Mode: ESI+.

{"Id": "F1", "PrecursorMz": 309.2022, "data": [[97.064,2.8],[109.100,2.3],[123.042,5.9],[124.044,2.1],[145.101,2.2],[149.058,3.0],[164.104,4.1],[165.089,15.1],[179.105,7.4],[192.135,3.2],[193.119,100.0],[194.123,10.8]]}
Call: Ion formula probably C18H29O4+. A better scan would help confirm this. Some main peaks are unassigned, so the spectrum may be mixed. Eluted at 6.4 min.

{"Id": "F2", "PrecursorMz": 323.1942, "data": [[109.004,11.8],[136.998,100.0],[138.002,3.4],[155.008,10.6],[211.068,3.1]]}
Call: Ion formula probably C15H32O5P+. A better scan would help confirm this. Some main peaks are unassigned, so the spectrum may be mixed. Eluted at 6.5 min.

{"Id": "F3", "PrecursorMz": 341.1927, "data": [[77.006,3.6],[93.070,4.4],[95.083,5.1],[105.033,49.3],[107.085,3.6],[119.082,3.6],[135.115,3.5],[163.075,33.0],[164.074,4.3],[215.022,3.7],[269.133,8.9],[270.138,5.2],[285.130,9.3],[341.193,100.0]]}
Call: Precursor loses C4H8 to 285.130. Eluted at 5.9 min.

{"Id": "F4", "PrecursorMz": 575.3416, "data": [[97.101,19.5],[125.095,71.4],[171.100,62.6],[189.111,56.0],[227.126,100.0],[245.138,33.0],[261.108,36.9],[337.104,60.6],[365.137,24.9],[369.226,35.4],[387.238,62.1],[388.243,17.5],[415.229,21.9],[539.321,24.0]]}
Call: Ion formula probably C29H51O11+. Eluted at 5.8 min.
Peak formulas, by exact mass: 97.101 C7H13+; 125.095 C8H13O+; 171.100 C9H15O3+; 189.111 C9H17O4+; 227.126 C12H19O4+; 245.138 C12H21O5+; 369.226 C20H33O6+; 387.238 C20H35O7+ loss of C9H16O4; 415.229 C21H35O8+ loss of C8H16O3; 539.321 C29H47O9+ loss of 2 H2O

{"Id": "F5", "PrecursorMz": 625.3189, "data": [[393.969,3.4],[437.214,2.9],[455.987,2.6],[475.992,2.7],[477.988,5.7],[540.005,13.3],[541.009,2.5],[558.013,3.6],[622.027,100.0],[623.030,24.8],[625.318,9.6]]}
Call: Ion formula probably C30H50NaO12+. Another ion of the same compound would help confirm this. Some main peaks are unassigned, so the spectrum may be mixed. Eluted at 5.9 min.

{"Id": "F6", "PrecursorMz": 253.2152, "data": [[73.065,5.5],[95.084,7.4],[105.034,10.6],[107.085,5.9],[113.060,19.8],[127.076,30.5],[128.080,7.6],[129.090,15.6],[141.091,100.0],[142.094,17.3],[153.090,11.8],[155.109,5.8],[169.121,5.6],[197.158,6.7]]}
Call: Ion C16H29O2+, likely [M+H]+ of C16H28O2; structure open. Eluted at 5.8 min.
Peak formulas, by exact mass: 73.065 C4H9O+ loss of C12H20O; 95.084 C7H11+ loss of C9H18O2; 107.085 C8H11+ loss of C8H18O2; 113.060 C6H9O2+ loss of C10H20; 127.076 C7H11O2+ loss of C9H18; 129.090 C7H13O2+ loss of C9H16; 141.091 C8H13O2+ loss of C8H16; 153.090 C9H13O2+ loss of C7H16; 169.121 C10H17O2+ loss of C6H12

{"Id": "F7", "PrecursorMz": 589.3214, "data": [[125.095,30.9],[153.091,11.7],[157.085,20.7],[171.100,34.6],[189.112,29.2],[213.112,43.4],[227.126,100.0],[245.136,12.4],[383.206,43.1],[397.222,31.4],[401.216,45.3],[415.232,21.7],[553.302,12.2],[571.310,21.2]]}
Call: Ion formula probably C29H49O12+. Eluted at 5.7 min.
Peak formulas, by exact mass: 125.095 C8H13O+; 153.091 C9H13O2+; 157.085 C8H13O3+; 171.100 C9H15O3+; 189.112 C9H17O4+; 213.112 C11H17O4+; 227.126 C12H19O4+; 245.136 C19H17+; 383.206 C20H31O7+; 397.222 C21H33O7+ loss of C8H16O5; 401.216 C20H33O8+ loss of C9H16O4; 415.232 C21H35O8+ loss of C8H14O4; 553.302 C29H45O10+ loss of 2 H2O; 571.310 C29H47O11+ loss of H2O

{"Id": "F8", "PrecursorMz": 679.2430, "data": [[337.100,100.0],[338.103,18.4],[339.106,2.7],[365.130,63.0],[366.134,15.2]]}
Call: Tentative formulas, best first: C29H43O18+ (score 0.39, explains 100%). Eluted at 6.5 min.

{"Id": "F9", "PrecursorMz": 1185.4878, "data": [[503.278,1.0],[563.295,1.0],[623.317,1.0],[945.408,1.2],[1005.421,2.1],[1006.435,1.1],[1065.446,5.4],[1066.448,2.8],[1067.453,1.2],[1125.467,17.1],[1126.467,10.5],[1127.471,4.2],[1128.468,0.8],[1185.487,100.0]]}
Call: Precursor loses C2H4O2 to 1125.467, C6H12O6 to 1005.421. Eluted at 6.3 min.

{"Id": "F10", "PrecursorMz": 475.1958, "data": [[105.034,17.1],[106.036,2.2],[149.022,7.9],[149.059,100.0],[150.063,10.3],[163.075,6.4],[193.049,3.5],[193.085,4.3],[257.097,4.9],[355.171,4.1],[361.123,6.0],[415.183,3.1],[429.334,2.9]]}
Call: Ion C25H31O9+, likely [M+H]+ of C25H30O9; structure open. Class: Benzene and substituted derivatives. Another ion of the same compound would help confirm this. Eluted at 5.7 min.
Peak formulas, by exact mass: 105.034 C7H5O+; 149.022 C8H5O3+; 149.059 C9H9O2+; 163.075 C10H11O2+; 193.085 C11H13O3+; 257.097 C19H13O+

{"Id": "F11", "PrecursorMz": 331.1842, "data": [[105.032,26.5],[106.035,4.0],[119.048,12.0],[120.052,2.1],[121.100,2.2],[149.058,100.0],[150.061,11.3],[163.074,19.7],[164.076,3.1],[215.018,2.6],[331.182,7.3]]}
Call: Ion formula probably C18H28NaO4+. Another ion of the same compound would help confirm this. Eluted at 6.4 min.
Peak formulas, by exact mass: 149.058 C7H10NaO2+ loss of C11H18O2

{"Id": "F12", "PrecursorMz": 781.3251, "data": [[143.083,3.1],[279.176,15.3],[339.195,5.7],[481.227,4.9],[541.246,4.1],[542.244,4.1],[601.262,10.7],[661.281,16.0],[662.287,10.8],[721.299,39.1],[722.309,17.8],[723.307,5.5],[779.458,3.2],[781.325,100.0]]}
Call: Ion C36H54NaO17+, likely [M+Na]+ of C36H54O17; structure open. Eluted at 5.7 min.
Peak formulas, by exact mass: 601.262 C30H42NaO11+ loss of C6H12O6; 721.299 C34H50NaO15+ loss of C2H4O2; 781.325 C36H54NaO17+ precursor

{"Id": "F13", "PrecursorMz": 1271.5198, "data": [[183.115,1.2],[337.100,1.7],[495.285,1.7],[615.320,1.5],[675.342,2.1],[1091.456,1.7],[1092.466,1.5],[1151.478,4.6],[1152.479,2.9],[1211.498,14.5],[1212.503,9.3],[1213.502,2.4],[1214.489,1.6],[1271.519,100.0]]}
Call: Precursor loses C2H4O2 to 1211.498, C6H12O6 to 1091.456. Eluted at 6.5 min.

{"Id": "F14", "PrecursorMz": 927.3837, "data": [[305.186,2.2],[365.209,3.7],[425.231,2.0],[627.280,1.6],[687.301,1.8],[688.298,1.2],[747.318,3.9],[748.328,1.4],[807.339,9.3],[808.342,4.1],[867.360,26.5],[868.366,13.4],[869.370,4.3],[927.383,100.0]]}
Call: Precursor loses C2H4O2 to 867.360, C6H12O6 to 747.318. Eluted at 5.9 min.

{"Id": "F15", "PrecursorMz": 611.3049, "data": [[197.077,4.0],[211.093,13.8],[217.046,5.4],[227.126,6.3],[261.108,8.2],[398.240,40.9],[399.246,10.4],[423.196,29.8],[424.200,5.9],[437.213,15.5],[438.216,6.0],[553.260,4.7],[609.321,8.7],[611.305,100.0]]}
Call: Ion formula probably C29H48NaO12+. Eluted at 5.7 min.
Peak formulas, by exact mass: 197.077 C8H14NaO4+; 211.093 C9H16NaO4+; 217.046 C10H10NaO4+; 261.108 C13H18NaO4+; 423.196 C20H32NaO8+ loss of C9H16O4; 437.213 C21H34NaO8+ loss of C8H14O4; 611.305 C29H48NaO12+ precursor

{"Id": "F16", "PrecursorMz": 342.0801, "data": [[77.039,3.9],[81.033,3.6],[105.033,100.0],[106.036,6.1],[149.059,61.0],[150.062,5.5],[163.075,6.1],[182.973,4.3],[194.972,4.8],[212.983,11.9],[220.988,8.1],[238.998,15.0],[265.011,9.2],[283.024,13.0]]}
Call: Probably not a sample metabolite as such: calcium adduct ion, CaC17H19N2OCl+. Eluted at 6.0 min.

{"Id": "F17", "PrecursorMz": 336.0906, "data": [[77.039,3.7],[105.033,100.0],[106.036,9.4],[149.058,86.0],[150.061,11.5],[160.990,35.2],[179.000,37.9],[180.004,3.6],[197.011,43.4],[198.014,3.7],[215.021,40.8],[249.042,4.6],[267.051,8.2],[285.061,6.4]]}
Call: Probably not a sample metabolite as such: calcium adduct ion, CaC11H22NO8+. Eluted at 6.2 min.

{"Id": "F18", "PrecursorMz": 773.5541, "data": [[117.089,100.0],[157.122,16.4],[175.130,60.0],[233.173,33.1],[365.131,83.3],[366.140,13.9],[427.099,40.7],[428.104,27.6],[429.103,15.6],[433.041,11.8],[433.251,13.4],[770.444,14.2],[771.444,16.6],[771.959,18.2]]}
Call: Ion formula probably C39H81O14+. A better scan would help confirm this. Some main peaks are unassigned, so the spectrum may be mixed. Eluted at 6.6 min.

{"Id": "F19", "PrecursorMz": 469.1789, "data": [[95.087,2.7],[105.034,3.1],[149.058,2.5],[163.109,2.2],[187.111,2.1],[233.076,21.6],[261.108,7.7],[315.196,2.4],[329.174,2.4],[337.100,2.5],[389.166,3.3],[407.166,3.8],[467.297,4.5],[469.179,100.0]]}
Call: By mass alone: 95.087 C7H11+. Tentative formulas, best first: C25H29N2O5S+ (score 0.09, explains 86%). Eluted at 6.3 min.

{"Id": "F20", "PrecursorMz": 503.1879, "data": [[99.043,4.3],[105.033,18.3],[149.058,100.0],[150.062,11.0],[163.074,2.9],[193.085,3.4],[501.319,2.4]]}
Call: Composition C26H31O10+; not identified further. A better scan would help confirm this. Some main peaks are unassigned, so the spectrum may be mixed. Eluted at 6.2 min.

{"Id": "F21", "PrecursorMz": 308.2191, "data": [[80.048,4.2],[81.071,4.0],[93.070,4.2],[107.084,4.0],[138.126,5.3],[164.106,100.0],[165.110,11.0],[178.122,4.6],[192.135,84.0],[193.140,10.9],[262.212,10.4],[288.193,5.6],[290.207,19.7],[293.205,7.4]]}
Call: Ion formula probably C18H30NO3+. A better scan would help confirm this. Eluted at 6.3 min.

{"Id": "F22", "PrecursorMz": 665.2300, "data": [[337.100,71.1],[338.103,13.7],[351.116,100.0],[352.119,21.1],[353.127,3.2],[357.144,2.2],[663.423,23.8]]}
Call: Tentative formulas, best first: C28H41O18+ (score 0.35, explains 85%). Eluted at 6.4 min.

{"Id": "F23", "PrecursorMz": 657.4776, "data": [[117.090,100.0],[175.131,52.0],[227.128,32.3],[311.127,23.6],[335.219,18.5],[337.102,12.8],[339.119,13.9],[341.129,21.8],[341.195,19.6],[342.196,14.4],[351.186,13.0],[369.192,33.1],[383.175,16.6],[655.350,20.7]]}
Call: Ion formula probably C33H69O12+. A better scan would help confirm this. Eluted at 6.0 min.

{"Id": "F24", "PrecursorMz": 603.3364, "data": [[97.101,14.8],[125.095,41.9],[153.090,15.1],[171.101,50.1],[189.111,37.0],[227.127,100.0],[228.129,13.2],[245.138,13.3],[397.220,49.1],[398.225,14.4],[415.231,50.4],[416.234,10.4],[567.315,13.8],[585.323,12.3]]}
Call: Ion formula probably C30H51O12+. Eluted at 5.9 min.
Peak formulas, by exact mass: 97.101 C7H13+; 125.095 C8H13O+; 153.090 C9H13O2+; 171.101 C9H15O3+; 189.111 C9H17O4+; 227.127 C12H19O4+; 245.138 C12H21O5+; 397.220 C21H33O7+; 415.231 C21H35O8+ loss of C9H16O4; 567.315 C30H47O10+ loss of 2 H2O; 585.323 C30H49O11+ loss of H2O

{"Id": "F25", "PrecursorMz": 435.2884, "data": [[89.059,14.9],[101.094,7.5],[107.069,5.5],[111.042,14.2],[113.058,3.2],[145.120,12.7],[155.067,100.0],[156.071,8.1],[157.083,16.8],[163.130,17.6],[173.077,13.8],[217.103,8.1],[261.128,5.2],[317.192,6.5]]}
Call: By mass alone: 107.069 C4H11O3+, 89.059 C4H9O2+. Eluted at 6.6 min.

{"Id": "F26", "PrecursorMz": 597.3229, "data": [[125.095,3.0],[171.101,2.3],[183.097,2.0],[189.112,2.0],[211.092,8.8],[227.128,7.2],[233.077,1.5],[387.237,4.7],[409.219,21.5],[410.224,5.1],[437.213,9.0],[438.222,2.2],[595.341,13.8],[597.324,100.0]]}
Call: Ion formula probably C29H50NaO11+. Eluted at 5.8 min.
Peak formulas, by exact mass: 189.112 C9H17O4+; 233.077 C11H14NaO4+; 437.213 C21H34NaO8+ loss of C8H16O3; 597.324 C29H50NaO11+ precursor

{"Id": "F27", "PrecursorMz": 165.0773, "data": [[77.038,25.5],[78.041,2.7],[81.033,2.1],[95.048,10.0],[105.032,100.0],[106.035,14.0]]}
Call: Tentative formulas, best first: C7H9N4O+ (score 0.82, explains 72%). Eluted at 6.7 min.

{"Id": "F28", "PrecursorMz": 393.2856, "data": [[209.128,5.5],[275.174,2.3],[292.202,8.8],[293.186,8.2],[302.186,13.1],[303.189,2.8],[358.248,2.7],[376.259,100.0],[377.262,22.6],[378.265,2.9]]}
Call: Tentatively CC(C)(C)C(=O)Nc1cc(NC(=O)C(C)(C)C)cc(NC(=O)C(C)(C)C)c1 (C21H33N3O3, [M+NH4]+). Class: Benzene and substituted derivatives. Eluted at 5.6 min.
Chance of each structure for C21H33N3O3 [M+NH4]+: 67% CC(C)(C)C(=O)Nc1cc(NC(=O)C(C)(C)C)cc(NC(=O)C(C)(C)C)c1; 5% N-[3,5-bis(2-methylbutanoylamino)phenyl]-2-methylbutanamide, CCC(C)C(=O)Nc1cc(NC(=O)C(C)CC)cc(NC(=O)C(C)CC)c1; 28% not listed
Peak formulas, by exact mass: 209.128 C11H17N2O2+ loss of C10H20N2O; 292.202 C16H26N3O2+ loss of C5H11NO; 293.186 C16H25N2O3+ loss of C5H12N2; 376.259 C21H34N3O3+ loss of NH3

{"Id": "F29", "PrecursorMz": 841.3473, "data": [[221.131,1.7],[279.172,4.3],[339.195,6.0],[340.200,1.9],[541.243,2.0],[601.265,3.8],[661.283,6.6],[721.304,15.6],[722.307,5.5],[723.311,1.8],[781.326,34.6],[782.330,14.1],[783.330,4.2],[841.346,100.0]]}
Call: Precursor loses C2H4O2 to 781.326, C6H12O6 to 661.283. Eluted at 5.7 min.

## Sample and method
MS platform: maXis
Study design: Test of swab sampling for the International Space Station project. Swabs were loaded at different dose levels and compared with transfer controls, plate blanks and pooled QC samples.
This injection: material: swab; dose: medium
Project: International Space Station Swab Testing - Maxis
MassIVE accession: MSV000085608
